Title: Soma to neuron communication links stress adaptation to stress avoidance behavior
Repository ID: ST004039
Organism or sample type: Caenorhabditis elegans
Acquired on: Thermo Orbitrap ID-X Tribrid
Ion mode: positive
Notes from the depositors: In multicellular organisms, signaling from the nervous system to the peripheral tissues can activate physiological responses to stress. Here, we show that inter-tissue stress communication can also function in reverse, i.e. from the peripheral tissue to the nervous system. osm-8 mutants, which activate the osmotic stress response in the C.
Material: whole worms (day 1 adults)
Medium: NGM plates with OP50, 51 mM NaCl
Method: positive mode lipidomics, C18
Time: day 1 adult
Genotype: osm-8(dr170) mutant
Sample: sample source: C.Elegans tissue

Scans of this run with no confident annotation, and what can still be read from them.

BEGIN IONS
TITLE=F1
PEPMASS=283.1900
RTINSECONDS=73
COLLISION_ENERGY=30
83.0489 100 C5H7O+
83.0856 20 C6H11+
97.0646 31 C6H9O+
109.1012 17 C8H13+
111.0813 16
115.0755 95 C6H11O2+
123.0802 25 C8H11O+
135.1171 23 C10H15+
183.1389 22
END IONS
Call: Best ion formula, uncertain: C16H27O4+. Confidence 0.69.

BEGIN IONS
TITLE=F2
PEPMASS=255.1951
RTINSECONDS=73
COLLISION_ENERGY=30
64.0311 46 C5H4+•
111.0808 75 C7H11O+
117.8960 49
121.1010 48 C9H13+
191.1066 60
237.1850 100 C15H25O2+
250.7701 43
END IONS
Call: Best ion formula, uncertain: C15H27O3+. Confidence 0.80.
Structure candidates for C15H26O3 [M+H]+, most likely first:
CC1=C2C(O)C(C(C)C)CCC2(C)C(O)CC1O: 0.10
other: 0.90

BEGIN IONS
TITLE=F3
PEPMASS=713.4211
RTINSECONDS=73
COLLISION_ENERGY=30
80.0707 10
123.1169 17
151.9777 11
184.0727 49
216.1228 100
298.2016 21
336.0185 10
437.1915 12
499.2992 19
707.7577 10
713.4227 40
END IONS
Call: Low-mass fragments fit 123.1169 C9H15+. Formula candidates: C36H61N2O12+ 0.29.

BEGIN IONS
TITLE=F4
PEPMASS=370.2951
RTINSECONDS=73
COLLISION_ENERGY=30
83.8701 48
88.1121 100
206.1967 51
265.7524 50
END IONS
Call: Composition C21H40NO4+; not identified further. Much of the strong signal is not assigned to this ion.

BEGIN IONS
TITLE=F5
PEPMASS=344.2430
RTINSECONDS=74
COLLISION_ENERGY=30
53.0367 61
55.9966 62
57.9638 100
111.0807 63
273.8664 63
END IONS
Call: Composition C18H34NO5+; not identified further. A better scan would help confirm this. Much of the strong signal is not assigned to this ion.

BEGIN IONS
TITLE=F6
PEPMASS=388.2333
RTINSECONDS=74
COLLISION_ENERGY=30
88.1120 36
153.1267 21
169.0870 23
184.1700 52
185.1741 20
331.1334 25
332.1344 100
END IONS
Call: Low-mass fragments fit 153.1267 C10H17O+, 88.1120 C5H14N+.

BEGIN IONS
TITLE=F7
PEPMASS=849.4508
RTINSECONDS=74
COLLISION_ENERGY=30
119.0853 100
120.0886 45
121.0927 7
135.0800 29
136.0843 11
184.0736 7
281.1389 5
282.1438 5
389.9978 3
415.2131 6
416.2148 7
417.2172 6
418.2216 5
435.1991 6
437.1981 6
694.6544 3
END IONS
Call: Low-mass fragments fit 135.0800 C9H11O+, 119.0853 C9H11+.

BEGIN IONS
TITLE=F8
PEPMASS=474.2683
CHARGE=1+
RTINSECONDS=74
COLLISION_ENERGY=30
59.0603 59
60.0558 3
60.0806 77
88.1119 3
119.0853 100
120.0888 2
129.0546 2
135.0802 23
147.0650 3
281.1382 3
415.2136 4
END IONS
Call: Low-mass fragments fit 135.0802 C9H11O+, 119.0853 C9H11+, 60.0806 C3H10N+, 59.0603 C2H7N2+. Formula candidates: C22H37N5NaO5+ 0.17. The spectrum may be mixed.

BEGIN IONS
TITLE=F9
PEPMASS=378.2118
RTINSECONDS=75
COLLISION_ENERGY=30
57.0334 93 C3H5O+
88.1233 54
97.0651 100 C6H9O+
99.0443 94 C5H7O2+
123.0799 85 C8H11O+
200.1368 57
250.8710 56
END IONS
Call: Best ion formula, uncertain: C17H32NO8+. A better scan would help confirm this. Confidence 0.78.

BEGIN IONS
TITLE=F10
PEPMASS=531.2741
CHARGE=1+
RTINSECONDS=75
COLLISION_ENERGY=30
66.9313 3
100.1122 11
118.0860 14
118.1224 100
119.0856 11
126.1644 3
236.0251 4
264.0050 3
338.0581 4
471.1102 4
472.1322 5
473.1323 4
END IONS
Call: Low-mass fragments fit 119.0856 C9H11+, 118.1224 C6H16NO+, 118.0860 C5H12NO2+, 100.1122 C6H14N+. The spectrum may be mixed.

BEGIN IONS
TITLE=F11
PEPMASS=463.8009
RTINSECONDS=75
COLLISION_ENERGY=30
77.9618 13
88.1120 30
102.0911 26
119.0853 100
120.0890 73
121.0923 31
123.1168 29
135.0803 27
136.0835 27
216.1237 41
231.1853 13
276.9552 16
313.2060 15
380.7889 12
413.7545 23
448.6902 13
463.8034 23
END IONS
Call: Low-mass fragments fit 135.0803 C9H11O+, 123.1168 C9H15+, 119.0853 C9H11+, 102.0911 C5H12NO+, 88.1120 C5H14N+. The spectrum may be mixed.

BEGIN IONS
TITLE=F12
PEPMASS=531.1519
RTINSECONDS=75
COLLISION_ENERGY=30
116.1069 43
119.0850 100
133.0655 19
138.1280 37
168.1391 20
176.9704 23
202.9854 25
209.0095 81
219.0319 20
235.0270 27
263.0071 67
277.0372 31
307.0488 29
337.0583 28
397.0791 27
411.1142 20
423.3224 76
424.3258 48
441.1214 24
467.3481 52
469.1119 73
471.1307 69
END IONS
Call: Precursor loses C2H4O2 to 471.1307. Low-mass fragments fit 119.0850 C9H11+, 116.1069 C6H14NO+.

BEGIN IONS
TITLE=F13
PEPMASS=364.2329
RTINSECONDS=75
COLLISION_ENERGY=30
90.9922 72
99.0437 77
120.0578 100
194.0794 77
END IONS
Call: Best ion formula, uncertain: C17H34NO7+. This ion alone may not settle the call.

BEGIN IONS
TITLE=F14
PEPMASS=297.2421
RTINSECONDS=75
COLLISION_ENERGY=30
109.1007 20 C8H13+
133.0650 100 C9H9O+
216.1224 36
279.2337 20
END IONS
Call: A weak lead: FA 18:2;O, C18H32O3, [M+H]+. Confidence 0.63.

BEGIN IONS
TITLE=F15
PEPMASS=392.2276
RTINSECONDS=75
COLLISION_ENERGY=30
86.9583 56
88.1117 100 C5H14N+
113.0594 74 C6H9O2+
149.0235 90 C8H5O3+
285.9848 57
END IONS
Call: Best ion formula, uncertain: C18H34NO8+. A better scan would help confirm this. Confidence 0.73.

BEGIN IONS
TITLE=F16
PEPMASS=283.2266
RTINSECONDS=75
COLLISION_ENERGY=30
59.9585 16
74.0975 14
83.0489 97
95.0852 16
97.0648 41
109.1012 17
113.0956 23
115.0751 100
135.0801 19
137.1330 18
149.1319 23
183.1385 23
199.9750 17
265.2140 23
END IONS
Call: Low-mass fragments fit 149.1319 C11H17+, 115.0751 C6H11O2+, 113.0956 C7H13O+, 109.1012 C8H13+, 97.0648 C6H9O+, 95.0852 C7H11+, 83.0489 C5H7O+. The spectrum may be mixed.

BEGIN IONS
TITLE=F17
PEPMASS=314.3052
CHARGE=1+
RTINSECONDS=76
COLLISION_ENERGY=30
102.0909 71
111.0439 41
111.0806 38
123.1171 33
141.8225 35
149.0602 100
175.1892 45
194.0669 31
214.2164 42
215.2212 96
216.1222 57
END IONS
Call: Composition C19H40NO2+; not identified further.

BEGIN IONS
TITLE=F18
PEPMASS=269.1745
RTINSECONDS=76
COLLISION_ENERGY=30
69.0697 74 C5H9+
95.0849 54 C7H11+
109.1011 100 C8H13+
123.1171 57 C9H15+
127.1111 56 C8H15O+
137.1329 73 C10H17+
151.9243 48
192.1750 98
193.1777 71
END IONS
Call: Best ion formula, uncertain: C15H25O4+. Confidence 0.65. The spectrum may be mixed.

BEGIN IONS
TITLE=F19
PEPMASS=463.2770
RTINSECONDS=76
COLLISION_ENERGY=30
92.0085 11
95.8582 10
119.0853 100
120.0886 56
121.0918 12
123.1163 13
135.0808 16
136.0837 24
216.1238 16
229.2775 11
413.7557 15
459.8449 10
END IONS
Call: Low-mass fragments fit 123.1163 C9H15+, 119.0853 C9H11+.

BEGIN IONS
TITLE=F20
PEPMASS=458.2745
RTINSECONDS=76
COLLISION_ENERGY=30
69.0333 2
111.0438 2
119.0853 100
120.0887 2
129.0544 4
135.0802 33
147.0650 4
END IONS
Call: Formula candidates: C23H40NO8+ 0.88. If right, neutral C23H36O8, [M+NH4]+. If C23H40NO8+: fragments: 135.0802 C9H11O+, 129.0544 C6H9O3+, 119.0853 C9H11+. The spectrum may be mixed.

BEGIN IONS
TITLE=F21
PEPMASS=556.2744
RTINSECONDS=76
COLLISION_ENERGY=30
81.0698 12 C6H9+
88.1122 6
99.0804 5 C6H11O+
102.9045 4
125.8529 4
153.0913 8 C9H13O2+
155.1078 6
225.1121 100 C12H17O4+
395.2051 8 C21H31O7+
467.2293 10
END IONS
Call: Likely formula C27H38O11 ([M+NH4]+, ion C27H42NO11+). Likely class: Carboxylic acids and derivatives. Confidence 0.86.
Structure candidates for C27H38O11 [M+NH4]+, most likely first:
C=CC(=O)OCC(CC)(COCCC(=O)OCC(CC)(COC(=O)C=C)COC(=O)C=C)COC(=O)C=C: 0.46
C=CC(=O)OCCC(=O)OCC(CC)(COCC(CC)(COC(=O)C=C)COC(=O)C=C)COC(=O)C=C (in silico): 0.04
other: 0.50

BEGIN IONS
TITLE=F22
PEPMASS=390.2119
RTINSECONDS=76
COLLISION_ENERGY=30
88.1115 100
102.0496 50
149.0239 49 C8H5O3+
183.9199 52
310.9576 40
END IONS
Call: Best ion formula, uncertain: C18H32NO8+. A better scan would help confirm this. Confidence 0.80. The spectrum may be mixed.
